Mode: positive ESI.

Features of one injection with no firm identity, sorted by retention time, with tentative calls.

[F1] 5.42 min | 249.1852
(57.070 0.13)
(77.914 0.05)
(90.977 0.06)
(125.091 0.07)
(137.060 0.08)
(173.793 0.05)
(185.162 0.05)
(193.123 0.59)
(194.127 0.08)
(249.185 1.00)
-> [M+H]+ of C16H24O2; best candidate, uncertain: 3',5'-Bis(tert-butyl)-4'-hydroxyacetophenone, CC(=O)c1cc(C(C)(C)C)c(O)c(C(C)(C)C)c1. (p = 0.65).
Candidates for C16H24O2 [M+H]+, with the chance of each: 3',5'-Bis(tert-butyl)-4'-hydroxyacetophenone, CC(=O)c1cc(C(C)(C)C)c(O)c(C(C)(C)C)c1: 0.65; 3,5-ditert-butyl-2-methoxybenzaldehyde, COc1c(C=O)cc(C(C)(C)C)cc1C(C)(C)C: 0.04; something else: 0.31
Peak formulas, by exact mass: 57.070 C4H9+ (C12H16O2 lost); 137.060 C8H9O2+ (C8H16 lost); 193.123 C12H17O2+ (C4H8 lost); 249.185 C16H25O2+ precursor

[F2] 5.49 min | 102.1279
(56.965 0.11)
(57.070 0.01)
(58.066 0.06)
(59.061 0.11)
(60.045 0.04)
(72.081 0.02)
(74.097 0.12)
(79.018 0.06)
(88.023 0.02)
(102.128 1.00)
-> C6H16N+; most likely C6H15N as [M+H]+. No structure assigned.

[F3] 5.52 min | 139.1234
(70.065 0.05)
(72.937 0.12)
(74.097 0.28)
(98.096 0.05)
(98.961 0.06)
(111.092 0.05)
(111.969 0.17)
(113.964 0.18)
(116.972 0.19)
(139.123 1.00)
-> Best ion formula, uncertain: C8H15N2+. This spectrum alone may not be enough to confirm it.
